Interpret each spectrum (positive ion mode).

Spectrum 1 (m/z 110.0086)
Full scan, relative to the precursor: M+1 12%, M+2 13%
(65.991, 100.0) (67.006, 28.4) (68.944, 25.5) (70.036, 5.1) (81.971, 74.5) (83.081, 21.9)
Likely inorganic or metal-containing ion. A better scan would help confirm this. Confidence 0.76. RT 4.7 min. Collision energy 35.

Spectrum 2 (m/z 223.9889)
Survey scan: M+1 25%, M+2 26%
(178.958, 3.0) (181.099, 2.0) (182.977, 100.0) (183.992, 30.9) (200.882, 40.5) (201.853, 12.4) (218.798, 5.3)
Likely inorganic or metal-containing ion. Confidence 0.65. RT 4.6 min. Collision energy 35.

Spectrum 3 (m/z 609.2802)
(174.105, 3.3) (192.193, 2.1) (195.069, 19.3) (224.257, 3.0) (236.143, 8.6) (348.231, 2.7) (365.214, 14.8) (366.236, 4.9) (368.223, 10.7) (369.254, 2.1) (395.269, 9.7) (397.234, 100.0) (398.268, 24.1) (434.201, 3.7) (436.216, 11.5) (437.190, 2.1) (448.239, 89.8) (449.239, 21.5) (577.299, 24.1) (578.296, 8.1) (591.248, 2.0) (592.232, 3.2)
[M+H]+ of C33H40N2O9; probably Reserpine, COC(=O)C1C2CC3c4[nH]c5cc(OC)ccc5c4CCN3CC2CC(OC(=O)c2cc(OC)c(OC)c(OC)c2)C1OC or a near isomer. A better scan would help confirm this. Confidence 0.80. RT 4.4 min. Collision energy 35.
Chance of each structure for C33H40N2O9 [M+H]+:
Reserpine, COC(=O)C1C2CC3c4[nH]c5cc(OC)ccc5c4CCN3CC2CC(OC(=O)c2cc(OC)c(OC)c(OC)c2)C1OC, p=0.45
Methoserpidine, COC(=O)C1C2CC3c4[nH]c5ccc(OC)cc5c4CCN3CC2CC(OC(=O)c2cc(OC)c(OC)c(OC)c2)C1OC, p=0.17
COC(=O)C1C2CC3c4[nH]c5cc(CO)ccc5c4CCN3CC2CC(OC(=O)c2cc(OC)c(OC)c(OC)c2)C1OC, p=0.03
other, p=0.35
Peak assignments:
436.216 = C26H30NO5+
398.268 = C25H36NO3+
395.269 = C25H35N2O2+
368.223 = C23H30NO3+
236.143 = C17H18N+

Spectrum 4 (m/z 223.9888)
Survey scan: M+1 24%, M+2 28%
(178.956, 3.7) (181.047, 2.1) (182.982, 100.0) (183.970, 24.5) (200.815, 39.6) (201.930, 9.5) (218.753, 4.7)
Likely inorganic or metal-containing ion. Confidence 0.65. RT 4.7 min. Collision energy 35.

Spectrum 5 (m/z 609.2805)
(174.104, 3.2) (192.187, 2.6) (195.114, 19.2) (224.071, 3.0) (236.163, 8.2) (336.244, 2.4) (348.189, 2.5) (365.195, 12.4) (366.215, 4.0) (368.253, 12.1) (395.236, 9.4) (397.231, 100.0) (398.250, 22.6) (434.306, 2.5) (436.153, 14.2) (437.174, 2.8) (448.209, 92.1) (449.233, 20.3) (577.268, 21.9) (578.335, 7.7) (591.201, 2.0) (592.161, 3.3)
Composition C33H41N2O9+; not identified further. A better scan would help confirm this. Confidence 0.93. RT 4.5 min. Collision energy 35.
Peak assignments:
236.163 = C14H22NO2+
195.114 = C10H15N2O2+

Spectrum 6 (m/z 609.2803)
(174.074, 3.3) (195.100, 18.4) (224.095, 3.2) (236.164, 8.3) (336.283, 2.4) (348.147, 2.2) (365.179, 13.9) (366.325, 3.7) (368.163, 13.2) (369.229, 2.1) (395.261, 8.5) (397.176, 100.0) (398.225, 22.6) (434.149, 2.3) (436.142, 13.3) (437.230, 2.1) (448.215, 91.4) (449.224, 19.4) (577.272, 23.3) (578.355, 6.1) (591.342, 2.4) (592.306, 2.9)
Tentatively Reserpine, COC(=O)C1C2CC3c4[nH]c5cc(OC)ccc5c4CCN3CC2CC(OC(=O)c2cc(OC)c(OC)c(OC)c2)C1OC (C33H40N2O9, [M+H]+). A better scan would help confirm this. Confidence 0.53. RT 4.4 min. Collision energy 35.
Chance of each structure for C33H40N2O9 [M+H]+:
Reserpine, COC(=O)C1C2CC3c4[nH]c5cc(OC)ccc5c4CCN3CC2CC(OC(=O)c2cc(OC)c(OC)c(OC)c2)C1OC, p=0.53
Methoserpidine, COC(=O)C1C2CC3c4[nH]c5ccc(OC)cc5c4CCN3CC2CC(OC(=O)c2cc(OC)c(OC)c(OC)c2)C1OC, p=0.18
COc1ccc2[nH]c3c(c2c1)CCN1CC2CC(OC(=O)c4cc(OC)c(OC)c(OC)c4)C(OC)C(OC(C)=O)C2CC31, p=0.04
COc1ccc2c3c([nH]c2c1)C1CC2C(CC(OC(=O)c4cc(OC)c(OC)c(OC)c4)C(OC)C2OC(C)=O)CN1CC3, p=0.03
COC(=O)C1C2CC3c4[nH]c5cc(CO)ccc5c4CCN3CC2CC(OC(=O)c2cc(OC)c(OC)c(OC)c2)C1OC, p=0.03
other, p=0.19
Peak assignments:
449.224 = C30H29N2O2+
436.142 = C24H22NO7+
368.163 = C25H22NO2+
365.179 = C16H29O9+
236.164 = C14H22NO2+
195.100 = C11H15O3+

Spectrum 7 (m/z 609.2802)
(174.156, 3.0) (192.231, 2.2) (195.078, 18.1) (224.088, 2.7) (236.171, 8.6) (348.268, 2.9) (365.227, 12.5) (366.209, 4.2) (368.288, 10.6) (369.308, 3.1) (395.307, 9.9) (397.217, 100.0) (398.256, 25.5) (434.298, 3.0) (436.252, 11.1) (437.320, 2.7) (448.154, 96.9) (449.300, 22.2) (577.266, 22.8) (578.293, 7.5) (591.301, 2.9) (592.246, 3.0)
Tentatively Reserpine, COC(=O)C1C2CC3c4[nH]c5cc(OC)ccc5c4CCN3CC2CC(OC(=O)c2cc(OC)c(OC)c(OC)c2)C1OC (C33H40N2O9, [M+H]+). Confidence 0.56. RT 4.5 min. Collision energy 35.
Chance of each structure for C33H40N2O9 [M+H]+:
Reserpine, COC(=O)C1C2CC3c4[nH]c5cc(OC)ccc5c4CCN3CC2CC(OC(=O)c2cc(OC)c(OC)c(OC)c2)C1OC, p=0.56
Methoserpidine, COC(=O)C1C2CC3c4[nH]c5ccc(OC)cc5c4CCN3CC2CC(OC(=O)c2cc(OC)c(OC)c(OC)c2)C1OC, p=0.06
other, p=0.38
Peak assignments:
195.078 = C9H11N2O3+

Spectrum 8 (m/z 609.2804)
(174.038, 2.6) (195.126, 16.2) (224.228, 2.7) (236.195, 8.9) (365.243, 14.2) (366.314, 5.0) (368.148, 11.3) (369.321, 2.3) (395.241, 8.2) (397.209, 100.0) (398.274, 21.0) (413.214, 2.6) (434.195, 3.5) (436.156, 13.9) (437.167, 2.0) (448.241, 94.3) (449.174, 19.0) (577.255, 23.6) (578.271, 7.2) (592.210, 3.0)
Tentatively Reserpine, COC(=O)C1C2CC3c4[nH]c5cc(OC)ccc5c4CCN3CC2CC(OC(=O)c2cc(OC)c(OC)c(OC)c2)C1OC (C33H40N2O9, [M+H]+). Confidence 0.56. RT 4.3 min. Collision energy 35.
Chance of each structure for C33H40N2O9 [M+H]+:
Reserpine, COC(=O)C1C2CC3c4[nH]c5cc(OC)ccc5c4CCN3CC2CC(OC(=O)c2cc(OC)c(OC)c(OC)c2)C1OC, p=0.56
Methoserpidine, COC(=O)C1C2CC3c4[nH]c5ccc(OC)cc5c4CCN3CC2CC(OC(=O)c2cc(OC)c(OC)c(OC)c2)C1OC, p=0.06
other, p=0.38
Peak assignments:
577.255 = C32H37N2O8+ loss of CH4O
436.156 = C21H26NO9+
368.148 = C21H22NO5+
365.243 = C20H33N2O4+

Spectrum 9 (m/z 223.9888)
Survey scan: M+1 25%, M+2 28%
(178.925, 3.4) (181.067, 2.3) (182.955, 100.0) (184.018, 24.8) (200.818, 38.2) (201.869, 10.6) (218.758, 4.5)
Likely inorganic or metal-containing ion. A better scan would help confirm this. Confidence 0.78. RT 4.7 min. Collision energy 35.

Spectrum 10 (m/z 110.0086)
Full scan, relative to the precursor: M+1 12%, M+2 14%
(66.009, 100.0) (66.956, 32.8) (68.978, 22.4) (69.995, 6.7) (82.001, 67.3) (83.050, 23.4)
Likely inorganic or metal-containing ion. A better scan would help confirm this. Confidence 0.77. RT 4.7 min. Collision energy 35.

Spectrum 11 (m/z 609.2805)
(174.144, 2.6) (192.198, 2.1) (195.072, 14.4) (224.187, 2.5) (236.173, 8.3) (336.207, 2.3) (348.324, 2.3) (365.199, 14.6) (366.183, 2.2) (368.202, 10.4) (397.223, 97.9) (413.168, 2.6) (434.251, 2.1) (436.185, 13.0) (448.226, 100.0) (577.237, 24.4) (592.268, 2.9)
Tentatively Reserpine, COC(=O)C1C2CC3c4[nH]c5cc(OC)ccc5c4CCN3CC2CC(OC(=O)c2cc(OC)c(OC)c(OC)c2)C1OC (C33H40N2O9, [M+H]+). A better scan would help confirm this. Confidence 0.54. RT 4.6 min. Collision energy 35.
Chance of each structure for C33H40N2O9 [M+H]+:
Reserpine, COC(=O)C1C2CC3c4[nH]c5cc(OC)ccc5c4CCN3CC2CC(OC(=O)c2cc(OC)c(OC)c(OC)c2)C1OC, p=0.54
Methoserpidine, COC(=O)C1C2CC3c4[nH]c5ccc(OC)cc5c4CCN3CC2CC(OC(=O)c2cc(OC)c(OC)c(OC)c2)C1OC, p=0.18
COc1ccc2[nH]c3c(c2c1)CCN1CC2CC(OC(=O)c4cc(OC)c(OC)c(OC)c4)C(OC)C(OC(C)=O)C2CC31, p=0.04
COc1ccc2c3c([nH]c2c1)C1CC2C(CC(OC(=O)c4cc(OC)c(OC)c(OC)c4)C(OC)C2OC(C)=O)CN1CC3, p=0.03
COC(=O)C1C2CC3c4[nH]c5cc(CO)ccc5c4CCN3CC2CC(OC(=O)c2cc(OC)c(OC)c(OC)c2)C1OC, p=0.03
other, p=0.18
Peak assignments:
448.226 = C31H30NO2+
397.223 = C21H33O7+
368.202 = C26H26NO+

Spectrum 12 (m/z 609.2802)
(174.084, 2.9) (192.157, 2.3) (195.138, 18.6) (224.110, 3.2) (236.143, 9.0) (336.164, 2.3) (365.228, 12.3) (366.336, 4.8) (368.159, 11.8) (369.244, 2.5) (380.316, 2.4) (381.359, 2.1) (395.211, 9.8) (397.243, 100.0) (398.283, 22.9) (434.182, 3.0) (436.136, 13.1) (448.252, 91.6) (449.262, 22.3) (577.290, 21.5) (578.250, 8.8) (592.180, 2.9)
Ion formula probably C33H41N2O9+. A better scan would help confirm this. RT 4.3 min. Collision energy 35.

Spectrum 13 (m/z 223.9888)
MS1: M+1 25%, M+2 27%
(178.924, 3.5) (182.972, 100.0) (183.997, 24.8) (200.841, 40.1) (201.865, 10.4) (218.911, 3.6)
Likely inorganic or metal-containing ion. Confidence 0.65. RT 4.7 min. Collision energy 35.

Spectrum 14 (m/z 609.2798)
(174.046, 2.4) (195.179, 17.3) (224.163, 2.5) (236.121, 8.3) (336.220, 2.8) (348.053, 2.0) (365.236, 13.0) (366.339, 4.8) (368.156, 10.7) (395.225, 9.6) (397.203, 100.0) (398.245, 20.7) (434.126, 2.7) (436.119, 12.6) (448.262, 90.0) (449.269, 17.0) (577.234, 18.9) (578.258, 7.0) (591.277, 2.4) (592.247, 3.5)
[M+H]+ of C33H40N2O9; probably Reserpine, COC(=O)C1C2CC3c4[nH]c5cc(OC)ccc5c4CCN3CC2CC(OC(=O)c2cc(OC)c(OC)c(OC)c2)C1OC or a near isomer. A better scan would help confirm this. Confidence 0.76. RT 4.5 min. Collision energy 35.
Chance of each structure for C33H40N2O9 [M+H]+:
Reserpine, COC(=O)C1C2CC3c4[nH]c5cc(OC)ccc5c4CCN3CC2CC(OC(=O)c2cc(OC)c(OC)c(OC)c2)C1OC, p=0.40
Methoserpidine, COC(=O)C1C2CC3c4[nH]c5ccc(OC)cc5c4CCN3CC2CC(OC(=O)c2cc(OC)c(OC)c(OC)c2)C1OC, p=0.15
other, p=0.45
Peak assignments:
449.269 = C29H37O4+
448.262 = C32H34NO+
397.203 = C24H29O5+

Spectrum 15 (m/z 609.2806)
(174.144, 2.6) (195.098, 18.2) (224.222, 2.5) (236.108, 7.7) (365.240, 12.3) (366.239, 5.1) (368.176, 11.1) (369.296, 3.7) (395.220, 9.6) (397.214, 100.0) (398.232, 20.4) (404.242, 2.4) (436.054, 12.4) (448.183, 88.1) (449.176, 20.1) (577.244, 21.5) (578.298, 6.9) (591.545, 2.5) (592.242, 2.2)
Tentatively Reserpine, COC(=O)C1C2CC3c4[nH]c5cc(OC)ccc5c4CCN3CC2CC(OC(=O)c2cc(OC)c(OC)c(OC)c2)C1OC (C33H40N2O9, [M+H]+). Confidence 0.56. RT 4.5 min. Collision energy 35.
Chance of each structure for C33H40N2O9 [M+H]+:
Reserpine, COC(=O)C1C2CC3c4[nH]c5cc(OC)ccc5c4CCN3CC2CC(OC(=O)c2cc(OC)c(OC)c(OC)c2)C1OC, p=0.56
Methoserpidine, COC(=O)C1C2CC3c4[nH]c5ccc(OC)cc5c4CCN3CC2CC(OC(=O)c2cc(OC)c(OC)c(OC)c2)C1OC, p=0.07
other, p=0.37
Peak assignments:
449.176 = C30H25O4+
398.232 = C24H32NO4+
236.108 = C16H14NO+
195.098 = C6H15N2O5+

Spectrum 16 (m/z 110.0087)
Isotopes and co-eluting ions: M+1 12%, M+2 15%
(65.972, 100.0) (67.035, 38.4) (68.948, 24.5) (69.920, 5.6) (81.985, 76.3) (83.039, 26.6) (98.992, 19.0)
Likely inorganic or metal-containing ion. Confidence 0.65. RT 4.6 min. Collision energy 35.

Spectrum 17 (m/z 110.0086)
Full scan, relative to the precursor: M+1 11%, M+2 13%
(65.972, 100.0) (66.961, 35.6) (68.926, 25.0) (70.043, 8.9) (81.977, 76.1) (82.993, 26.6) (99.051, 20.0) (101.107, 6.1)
Likely inorganic or metal-containing ion. Confidence 0.65. RT 4.6 min. Collision energy 35.

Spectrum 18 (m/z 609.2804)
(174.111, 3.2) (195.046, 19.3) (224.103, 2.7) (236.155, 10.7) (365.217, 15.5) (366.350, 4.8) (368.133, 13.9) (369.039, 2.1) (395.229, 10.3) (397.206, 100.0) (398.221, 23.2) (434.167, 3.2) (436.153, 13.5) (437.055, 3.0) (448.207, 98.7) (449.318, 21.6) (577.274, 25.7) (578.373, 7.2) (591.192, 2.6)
Tentatively Reserpine, COC(=O)C1C2CC3c4[nH]c5cc(OC)ccc5c4CCN3CC2CC(OC(=O)c2cc(OC)c(OC)c(OC)c2)C1OC (C33H40N2O9, [M+H]+). Confidence 0.56. RT 4.4 min. Collision energy 35.
Chance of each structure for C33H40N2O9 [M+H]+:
Reserpine, COC(=O)C1C2CC3c4[nH]c5cc(OC)ccc5c4CCN3CC2CC(OC(=O)c2cc(OC)c(OC)c(OC)c2)C1OC, p=0.56
Methoserpidine, COC(=O)C1C2CC3c4[nH]c5ccc(OC)cc5c4CCN3CC2CC(OC(=O)c2cc(OC)c(OC)c(OC)c2)C1OC, p=0.07
other, p=0.37
Peak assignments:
368.133 = C17H22NO8+
365.217 = C17H33O8+
195.046 = C13H7O2+

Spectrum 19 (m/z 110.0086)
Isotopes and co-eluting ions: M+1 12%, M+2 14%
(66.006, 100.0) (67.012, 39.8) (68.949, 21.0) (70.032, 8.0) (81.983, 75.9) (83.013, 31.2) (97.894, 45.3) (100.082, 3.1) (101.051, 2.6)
Likely inorganic or metal-containing ion. A better scan would help confirm this. Confidence 0.78. RT 4.7 min. Collision energy 35.

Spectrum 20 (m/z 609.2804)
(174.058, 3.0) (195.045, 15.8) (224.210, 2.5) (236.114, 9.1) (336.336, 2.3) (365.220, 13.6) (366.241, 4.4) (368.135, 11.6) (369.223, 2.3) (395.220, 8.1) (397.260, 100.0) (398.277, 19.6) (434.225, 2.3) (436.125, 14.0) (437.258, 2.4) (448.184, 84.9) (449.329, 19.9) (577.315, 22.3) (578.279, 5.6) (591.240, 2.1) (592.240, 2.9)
Ion formula probably C33H41N2O9+. A better scan would help confirm this. RT 4.3 min. Collision energy 35.

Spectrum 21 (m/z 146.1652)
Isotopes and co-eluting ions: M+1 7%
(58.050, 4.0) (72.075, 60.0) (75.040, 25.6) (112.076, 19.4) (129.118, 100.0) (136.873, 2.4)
Ion formula probably C7H20N3+. Much of the strong signal is not assigned to this ion. RT 4.3 min. Collision energy 35.

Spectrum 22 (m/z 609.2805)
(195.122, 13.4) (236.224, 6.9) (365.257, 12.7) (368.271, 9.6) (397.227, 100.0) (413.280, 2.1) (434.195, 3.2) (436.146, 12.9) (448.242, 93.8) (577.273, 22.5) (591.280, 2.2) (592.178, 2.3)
Tentatively Reserpine, COC(=O)C1C2CC3c4[nH]c5cc(OC)ccc5c4CCN3CC2CC(OC(=O)c2cc(OC)c(OC)c(OC)c2)C1OC (C33H40N2O9, [M+H]+). A better scan would help confirm this. Confidence 0.58. RT 4.6 min. Collision energy 35.
Chance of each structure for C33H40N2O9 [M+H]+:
Reserpine, COC(=O)C1C2CC3c4[nH]c5cc(OC)ccc5c4CCN3CC2CC(OC(=O)c2cc(OC)c(OC)c(OC)c2)C1OC, p=0.58
Methoserpidine, COC(=O)C1C2CC3c4[nH]c5ccc(OC)cc5c4CCN3CC2CC(OC(=O)c2cc(OC)c(OC)c(OC)c2)C1OC, p=0.11
other, p=0.31
Peak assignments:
397.227 = C27H29N2O+
365.257 = C24H33N2O+
195.122 = C8H19O5+

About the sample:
Species named by the depositors: Cucurbita maxima
MS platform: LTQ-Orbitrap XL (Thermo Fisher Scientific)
Run details: tissue: fruit; isolate: KDRI2022_SE67_CM0001; treatment: boiled; organism: Cucurbita maxima
Study: LC-MS analysis of boiled squash
Accession: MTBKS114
